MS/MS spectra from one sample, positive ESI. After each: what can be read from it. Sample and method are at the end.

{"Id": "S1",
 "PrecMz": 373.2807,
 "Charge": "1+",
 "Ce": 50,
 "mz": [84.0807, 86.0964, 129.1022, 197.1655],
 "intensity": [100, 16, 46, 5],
 "label": ["C5H10N+", "C5H12N+", "C6H13N2O+", "C11H21N2O+"]}
Annotation: [M+H]+ of C18H36N4O4; a weak lead is Leu-Lys-Leu, CC(C)CC(N)C(=O)NC(CCCCN)C(=O)NC(CC(C)C)C(=O)O or something close to it. Likely class: Polypeptides. Estimated probability 0.53. Observed at 483 s.

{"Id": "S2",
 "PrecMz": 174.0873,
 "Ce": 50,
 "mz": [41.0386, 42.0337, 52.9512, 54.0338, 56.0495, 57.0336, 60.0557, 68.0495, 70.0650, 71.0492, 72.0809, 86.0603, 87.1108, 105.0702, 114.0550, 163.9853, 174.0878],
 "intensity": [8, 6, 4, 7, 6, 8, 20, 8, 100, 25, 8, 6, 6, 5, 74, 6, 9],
 "label": ["C3H5+", "C2H4N+", "", "C3H4N+", "C3H6N+", "C3H5O+", "", "C4H6N+", "C4H8N+", "C4H7O+", "C4H10N+", "C4H8NO+ loss of C2H4N2O2", "", "", "C5H8NO2+ loss of CH4N2O", "", "C6H12N3O3+ (precursor)"]}
Annotation: [M+H]+ of C6H11N3O3; best candidate, uncertain: 2-oxoarginine, N=C(N)NCCCC(=O)C(=O)O. Likely class: Carboxylic acids and derivatives. Estimated probability 0.67. Observed at 482 s.
Chance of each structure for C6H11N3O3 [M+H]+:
  2-oxoarginine, N=C(N)NCCCC(=O)C(=O)O 0.67
  not listed 0.33

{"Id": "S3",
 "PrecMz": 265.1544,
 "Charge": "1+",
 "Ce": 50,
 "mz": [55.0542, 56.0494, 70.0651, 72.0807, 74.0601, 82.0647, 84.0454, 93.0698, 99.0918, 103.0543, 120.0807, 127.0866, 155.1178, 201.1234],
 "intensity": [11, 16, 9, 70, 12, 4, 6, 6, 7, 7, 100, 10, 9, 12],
 "label": ["C4H7+", "C3H6N+", "C4H8N+", "C4H10N+", "C3H8NO+", "C5H8N+", "", "C7H9+", "C5H11N2+", "C8H7+", "C8H10N+", "C6H11N2O+", "C8H15N2O+", "C9H17N2O3+ loss of C5H4"]}
Annotation: [M+H]+ of C14H20N2O3; probably Phenylalanylvaline, CC(C)C(NC(=O)C(N)Cc1ccccc1)C(=O)O or a near isomer. Likely class: Carboxylic acids and derivatives. Estimated probability 0.74. Observed at 485 s.
Chance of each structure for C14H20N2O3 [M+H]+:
  Phenylalanylvaline, CC(C)C(NC(=O)C(N)Cc1ccccc1)C(=O)O 0.74
  not listed 0.26

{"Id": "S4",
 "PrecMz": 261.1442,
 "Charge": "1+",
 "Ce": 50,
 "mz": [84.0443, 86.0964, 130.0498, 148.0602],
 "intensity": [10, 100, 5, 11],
 "label": ["C4H6NO+", "C5H12N+", "C5H8NO3+", "C5H10NO4+"]}
Annotation: [M+H]+ of C11H20N2O5; probably Leu-Glu, CC(C)CC(N)C(=O)NC(CCC(=O)O)C(=O)O or a near isomer. Likely class: Carboxylic acids and derivatives. Estimated probability 0.88. Observed at 485 s.
Chance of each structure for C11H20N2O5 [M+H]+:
  Leu-Glu, CC(C)CC(N)C(=O)NC(CCC(=O)O)C(=O)O 0.88
  not listed 0.12

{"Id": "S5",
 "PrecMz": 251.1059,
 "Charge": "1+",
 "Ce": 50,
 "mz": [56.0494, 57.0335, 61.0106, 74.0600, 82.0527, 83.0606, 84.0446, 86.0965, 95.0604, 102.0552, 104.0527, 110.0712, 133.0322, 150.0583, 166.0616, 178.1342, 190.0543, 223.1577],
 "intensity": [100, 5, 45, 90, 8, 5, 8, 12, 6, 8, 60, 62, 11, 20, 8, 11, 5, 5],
 "label": ["C3H6N+", "C3H5O+", "C2H5S+", "C3H8NO+", "", "C4H7N2+", "C4H6NO+", "C5H12N+", "C5H7N2+", "C4H8NO2+", "C4H10NS+", "", "C5H9O2S+", "C5H12NO2S+", "", "", "", ""]}
Annotation: [M+H]+ of C9H18N2O4S; probably Thr-Met, CSCCC(NC(=O)C(N)C(C)O)C(=O)O or a near isomer. Likely class: Carboxylic acids and derivatives. Estimated probability 0.76. Observed at 484 s.
Chance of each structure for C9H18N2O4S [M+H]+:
  Thr-Met, CSCCC(NC(=O)C(N)C(C)O)C(=O)O 0.76
  not listed 0.24

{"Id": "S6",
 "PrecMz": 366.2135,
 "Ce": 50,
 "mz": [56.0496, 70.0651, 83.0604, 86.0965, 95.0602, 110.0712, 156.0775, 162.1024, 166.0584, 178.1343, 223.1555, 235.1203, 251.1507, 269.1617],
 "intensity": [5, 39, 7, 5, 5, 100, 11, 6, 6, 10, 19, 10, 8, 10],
 "label": ["C3H6N+", "C4H8N+", "C4H7N2+", "C5H12N+", "C5H7N2+", "C5H8N3+", "C6H10N3O2+", "C9H12N3+", "", "C10H16N3+", "C11H19N4O+", "", "C12H19N4O2+", "C14H23NO4+•"]}
Annotation: [M+H]+ of C17H27N5O4; a weak lead is CCC(C)C(NC(=O)C(Cc1cnc[nH]1)NC(=O)C1CCCN1)C(=O)O or something close to it. Likely class: Carboxylic acids and derivatives. Estimated probability 0.51. Observed at 481 s.
Chance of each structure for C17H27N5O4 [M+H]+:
  CC(C)CC(NC(=O)C(Cc1cnc[nH]1)NC(=O)C1CCCN1)C(=O)O 0.29
  CCC(C)C(NC(=O)C(Cc1cnc[nH]1)NC(=O)C1CCCN1)C(=O)O 0.14
  not listed 0.57

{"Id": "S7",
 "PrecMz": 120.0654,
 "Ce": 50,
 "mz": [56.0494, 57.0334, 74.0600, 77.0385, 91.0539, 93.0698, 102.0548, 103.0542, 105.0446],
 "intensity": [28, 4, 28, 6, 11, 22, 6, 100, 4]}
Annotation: Ion formula C4H10NO3+; adduct and structure open. The spectrum may be mixed. Observed at 484 s.

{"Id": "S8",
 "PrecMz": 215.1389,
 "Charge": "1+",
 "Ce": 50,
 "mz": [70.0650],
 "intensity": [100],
 "label": ["C4H8N+"]}
Annotation: [M+H]+ of C10H18N2O3; probably H-Pro-Val-OH, CC(C)C(NC(=O)C1CCCN1)C(=O)O or a near isomer. Likely class: Carboxylic acids and derivatives. Estimated probability 0.78. Observed at 485 s.
Chance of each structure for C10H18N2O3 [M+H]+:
  H-Pro-Val-OH, CC(C)C(NC(=O)C1CCCN1)C(=O)O 0.78
  not listed 0.22

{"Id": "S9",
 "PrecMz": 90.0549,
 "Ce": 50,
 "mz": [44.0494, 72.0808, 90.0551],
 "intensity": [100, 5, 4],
 "label": ["C2H6N+ loss of CH2O2", "", "C3H8NO2+ (precursor)"]}
Annotation: [M+H]+ of C3H7NO2; best candidate, uncertain: Alanine, CC(N)C(=O)O. Likely class: Carboxylic acids and derivatives. Estimated probability 0.51. Observed at 481 s.
Chance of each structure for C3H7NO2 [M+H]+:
  Alanine, CC(N)C(=O)O 0.51
  Sarcosine, CNCC(=O)O 0.13
  not listed 0.36

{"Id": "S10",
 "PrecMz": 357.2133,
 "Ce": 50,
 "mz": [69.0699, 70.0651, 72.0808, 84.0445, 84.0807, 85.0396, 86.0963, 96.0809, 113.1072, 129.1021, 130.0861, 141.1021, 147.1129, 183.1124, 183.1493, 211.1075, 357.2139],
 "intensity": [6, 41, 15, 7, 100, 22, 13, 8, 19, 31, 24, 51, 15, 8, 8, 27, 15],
 "label": ["C5H9+", "C4H8N+", "C4H10N+", "C4H6NO+", "C5H10N+", "C3H5N2O+", "C5H12N+", "C6H10N+", "C6H13N2+", "C6H13N2O+", "C6H12NO2+", "C7H13N2O+", "C6H15N2O2+", "C9H15N2O2+", "C10H19N2O+", "C10H15N2O3+", "C16H29N4O5+ (precursor)"]}
Annotation: C16H29N4O5+; most likely C16H28N4O5 as [M+H]+. No structure assigned. Estimated probability 0.73. Observed at 482 s.
Chance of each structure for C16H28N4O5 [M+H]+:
  PyroGlu-Val-Lys, CC(C)C(NC(=O)C1CCC(=O)N1)C(=O)NC(CCCCN)C(=O)O 0.26
  not listed 0.74

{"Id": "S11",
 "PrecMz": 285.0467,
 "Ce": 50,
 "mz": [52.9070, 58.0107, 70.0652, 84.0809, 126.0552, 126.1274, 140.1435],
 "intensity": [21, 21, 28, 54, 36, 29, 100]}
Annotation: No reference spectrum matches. Formula: undetermined. Small ions: 126.0552 C6H8NO2+, 84.0809 C5H10N+, 70.0652 C4H8N+. Commonly read as 84.0809 (lysine or pipecolate immonium), 70.0652 (proline immonium), though other structures fit. Observed at 483 s.

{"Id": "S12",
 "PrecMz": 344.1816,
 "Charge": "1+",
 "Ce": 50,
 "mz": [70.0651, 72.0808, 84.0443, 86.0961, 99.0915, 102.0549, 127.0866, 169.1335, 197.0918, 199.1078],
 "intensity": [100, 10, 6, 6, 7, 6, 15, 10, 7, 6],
 "label": ["C4H8N+", "C4H10N+", "C4H6NO+", "C5H12N+", "C5H11N2+", "C4H8NO2+", "C6H11N2O+", "C9H17N2O+", "C9H13N2O3+", "C9H15N2O3+"]}
Annotation: [M+H]+ of C15H25N3O6; a weak lead is Pro-Glu-Val, CC(C)C(NC(=O)C(CCC(=O)O)NC(=O)C1CCCN1)C(=O)O or something close to it. Estimated probability 0.56. Observed at 481 s.
Chance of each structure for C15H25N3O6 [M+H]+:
  Pro-Glu-Val, CC(C)C(NC(=O)C(CCC(=O)O)NC(=O)C1CCCN1)C(=O)O 0.56
  not listed 0.44

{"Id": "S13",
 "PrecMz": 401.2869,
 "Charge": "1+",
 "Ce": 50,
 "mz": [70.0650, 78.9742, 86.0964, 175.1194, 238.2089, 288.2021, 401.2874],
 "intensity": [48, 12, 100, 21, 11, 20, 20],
 "label": ["C4H8N+", "", "C5H12N+", "C6H15N4O2+", "", "C12H26N5O3+", "C18H37N6O4+ (precursor)"]}
Annotation: [M+H]+ of C18H36N6O4; probably isoleucylleucylarginine, CCC(C)C(N)C(=O)NC(CC(C)C)C(=O)NC(CCCN=C(N)N)C(=O)O or a near isomer. Likely class: Polypeptides. Estimated probability 0.90. Observed at 482 s.

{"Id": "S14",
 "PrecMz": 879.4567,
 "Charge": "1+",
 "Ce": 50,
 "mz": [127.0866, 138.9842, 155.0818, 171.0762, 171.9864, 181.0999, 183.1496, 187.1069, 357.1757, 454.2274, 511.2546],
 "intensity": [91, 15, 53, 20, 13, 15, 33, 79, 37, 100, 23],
 "label": ["C6H11N2O+", "", "C7H11N2O2+", "C7H11N2O3+", "", "", "C10H19N2O+", "C8H15N2O3+", "", "", ""]}
Annotation: Tentative composition C39H63N10O13+. Estimated probability 0.68. Observed at 482 s.

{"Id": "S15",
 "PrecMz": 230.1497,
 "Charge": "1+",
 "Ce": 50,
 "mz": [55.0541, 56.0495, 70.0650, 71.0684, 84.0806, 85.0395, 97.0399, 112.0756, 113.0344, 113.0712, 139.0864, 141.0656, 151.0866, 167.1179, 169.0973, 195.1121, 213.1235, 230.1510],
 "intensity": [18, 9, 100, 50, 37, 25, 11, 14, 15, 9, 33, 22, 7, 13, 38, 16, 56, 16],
 "label": ["C4H7+", "C3H6N+", "C4H8N+", "", "C5H10N+", "C3H5N2O+", "C4H5N2O+", "C6H10NO+", "C4H5N2O2+", "C5H9N2O+", "C7H11N2O+ loss of C3H9NO2", "C6H9N2O2+ loss of C4H11NO", "C8H11N2O+ loss of C2H9NO2", "C9H15N2O+ loss of CH5NO2", "C8H13N2O2+ loss of C2H7NO", "C10H15N2O2+ loss of H2O + NH3", "C10H17N2O3+ loss of NH3", "C10H20N3O3+ (precursor)"]}
Annotation: Tentative composition C10H20N3O3+. Estimated probability 0.52. Observed at 486 s.

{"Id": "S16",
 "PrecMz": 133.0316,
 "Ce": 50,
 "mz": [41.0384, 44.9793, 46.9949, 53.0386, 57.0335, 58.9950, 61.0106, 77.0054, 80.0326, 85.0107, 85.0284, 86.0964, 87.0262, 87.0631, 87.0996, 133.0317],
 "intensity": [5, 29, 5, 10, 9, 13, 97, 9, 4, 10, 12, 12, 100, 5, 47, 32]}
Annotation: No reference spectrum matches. Formula: undetermined. Precursor loses CH2O2 to 87.0262, CH4S to 85.0284. Small ions: 85.0284 C4H5O2+, 57.0335 C3H5O+, 53.0386 C4H5+, 41.0384 C3H5+. Observed at 484 s.

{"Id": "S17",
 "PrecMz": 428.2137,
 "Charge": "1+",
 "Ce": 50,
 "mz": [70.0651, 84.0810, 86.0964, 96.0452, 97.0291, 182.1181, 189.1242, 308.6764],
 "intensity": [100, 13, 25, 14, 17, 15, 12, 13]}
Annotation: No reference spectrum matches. Formula: undetermined. Small ions: 86.0964 C5H12N+, 84.0810 C5H10N+, 70.0651 C4H8N+. Commonly read as 86.0964 (leucine or isoleucine immonium), 70.0651 (proline immonium), though other structures fit. Observed at 485 s.

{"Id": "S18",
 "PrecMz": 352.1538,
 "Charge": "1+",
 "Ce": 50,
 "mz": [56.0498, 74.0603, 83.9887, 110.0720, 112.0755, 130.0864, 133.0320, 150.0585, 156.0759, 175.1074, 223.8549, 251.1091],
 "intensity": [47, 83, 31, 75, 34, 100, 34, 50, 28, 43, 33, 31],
 "label": ["C3H6N+", "C3H8NO+", "", "C5H8N3+", "C6H10NO+", "C6H12NO2+", "C5H9O2S+", "C5H12NO2S+", "C6H10N3O2+", "C7H15N2O3+", "", "C12H17N3OS+•"]}
Annotation: [M+H]+ of C13H25N3O6S; a weak lead is Thr-Thr-Met, CSCCC(NC(=O)C(NC(=O)C(N)C(C)O)C(C)O)C(=O)O or something close to it. Estimated probability 0.52. Observed at 481 s.
Chance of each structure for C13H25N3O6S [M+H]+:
  Thr-Thr-Met, CSCCC(NC(=O)C(NC(=O)C(N)C(C)O)C(C)O)C(=O)O 0.45
  not listed 0.55

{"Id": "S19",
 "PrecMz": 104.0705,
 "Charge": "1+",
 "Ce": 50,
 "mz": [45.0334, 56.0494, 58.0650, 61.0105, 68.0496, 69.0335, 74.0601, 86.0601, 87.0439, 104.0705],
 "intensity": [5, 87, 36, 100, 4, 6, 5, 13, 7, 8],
 "label": ["C2H5O+ loss of C2H5NO", "C3H6N+ loss of CH4O2", "C3H8N+ loss of CH2O2", "", "C4H6N+ loss of 2 H2O", "C4H5O+ loss of H2O + NH3", "C3H8NO+ loss of CH2O", "C4H8NO+ loss of H2O", "C4H7O2+ loss of NH3", "C4H10NO2+ (precursor)"]}
Annotation: C4H10NO2+; most likely C4H9NO2 as [M+H]+. No structure assigned. Estimated probability 0.86. Observed at 486 s.
Chance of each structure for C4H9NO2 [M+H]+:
  (3-aminooxetan-3-yl)methanol, NC1(CO)COC1 0.11
  not listed 0.89

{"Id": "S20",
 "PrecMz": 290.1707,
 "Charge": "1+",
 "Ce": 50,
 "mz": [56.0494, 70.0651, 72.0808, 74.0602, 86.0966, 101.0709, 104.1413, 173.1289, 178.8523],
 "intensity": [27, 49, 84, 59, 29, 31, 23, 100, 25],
 "label": ["C3H6N+", "C4H8N+", "C4H10N+", "C3H8NO+", "C5H12N+", "C4H9N2O+", "", "C8H17N2O2+", ""]}
Annotation: [M+H]+ of C12H23N3O5; a weak lead is Thr-Val-Ala, CC(NC(=O)C(NC(=O)C(N)C(C)O)C(C)C)C(=O)O or something close to it. Estimated probability 0.58. Observed at 486 s.
Chance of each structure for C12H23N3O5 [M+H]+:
  Thr-Val-Ala, CC(NC(=O)C(NC(=O)C(N)C(C)O)C(C)C)C(=O)O 0.58
  not listed 0.42

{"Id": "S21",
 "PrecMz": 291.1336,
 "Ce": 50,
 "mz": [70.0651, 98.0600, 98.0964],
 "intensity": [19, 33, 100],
 "label": ["C4H8N+", "C5H8NO+", "C6H12N+"]}
Annotation: C15H19N2O4+; most likely C15H18N2O4 as [M+H]+. No structure assigned. Estimated probability 0.88. The spectrum may be mixed. Observed at 486 s.

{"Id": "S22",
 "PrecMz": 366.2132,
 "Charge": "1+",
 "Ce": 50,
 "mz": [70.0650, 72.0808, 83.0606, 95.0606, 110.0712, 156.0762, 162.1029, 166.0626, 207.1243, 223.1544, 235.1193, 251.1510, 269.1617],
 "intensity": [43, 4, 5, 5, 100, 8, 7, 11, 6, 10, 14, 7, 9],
 "label": ["C4H8N+", "C4H10N+", "C4H7N2+", "C5H7N2+", "C5H8N3+", "C6H10N3O2+", "C9H12N3+", "C9H10O3+•", "C10H15N4O+", "C11H19N4O+", "C11H15N4O2+", "C12H19N4O2+", ""]}
Annotation: [M+H]+ of C17H27N5O4; a weak lead is CCC(C)C(NC(=O)C(Cc1cnc[nH]1)NC(=O)C1CCCN1)C(=O)O or something close to it. Likely class: Carboxylic acids and derivatives. Estimated probability 0.51. Observed at 486 s.
Chance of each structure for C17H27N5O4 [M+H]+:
  CC(C)CC(NC(=O)C(Cc1cnc[nH]1)NC(=O)C1CCCN1)C(=O)O 0.29
  CCC(C)C(NC(=O)C(Cc1cnc[nH]1)NC(=O)C1CCCN1)C(=O)O 0.14
  not listed 0.57

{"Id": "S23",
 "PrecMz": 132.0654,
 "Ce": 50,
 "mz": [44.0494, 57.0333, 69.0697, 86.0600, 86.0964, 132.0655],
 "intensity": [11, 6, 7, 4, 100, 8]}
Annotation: Ion formula C5H10NO3+; adduct and structure open. Much of the strong signal is not assigned to this ion. The spectrum may be mixed. Observed at 481 s.

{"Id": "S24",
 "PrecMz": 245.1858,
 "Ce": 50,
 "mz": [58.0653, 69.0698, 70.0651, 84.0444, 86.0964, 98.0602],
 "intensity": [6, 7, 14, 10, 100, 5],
 "label": ["C3H8N+", "C5H9+", "C4H8N+", "C4H6NO+", "C5H12N+", "C5H8NO+"]}
Annotation: [M+H]+ of C12H24N2O3; a weak lead is H-Leu-Ile-OH, CCC(C)C(NC(=O)C(N)CC(C)C)C(=O)O or something close to it. Likely class: Carboxylic acids and derivatives. Estimated probability 0.56. Observed at 483 s.

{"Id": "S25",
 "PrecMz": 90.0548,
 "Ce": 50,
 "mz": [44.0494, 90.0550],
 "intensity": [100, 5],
 "label": ["C2H6N+ loss of CH2O2", "C3H8NO2+ (precursor)"]}
Annotation: [M+H]+ of C3H7NO2; best candidate, uncertain: Alanine, CC(N)C(=O)O. Likely class: Carboxylic acids and derivatives. Estimated probability 0.51. Observed at 486 s.
Chance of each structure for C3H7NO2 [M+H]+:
  Alanine, CC(N)C(=O)O 0.51
  Sarcosine, CNCC(=O)O 0.13
  not listed 0.36

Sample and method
Source: Escherichia coli
Instrument: Thermo Orbitrap Exploris 240
Sample metadata: dose: 4x MIC; time: 0 h; strain: clinical isolate; material: culture supernatant
Data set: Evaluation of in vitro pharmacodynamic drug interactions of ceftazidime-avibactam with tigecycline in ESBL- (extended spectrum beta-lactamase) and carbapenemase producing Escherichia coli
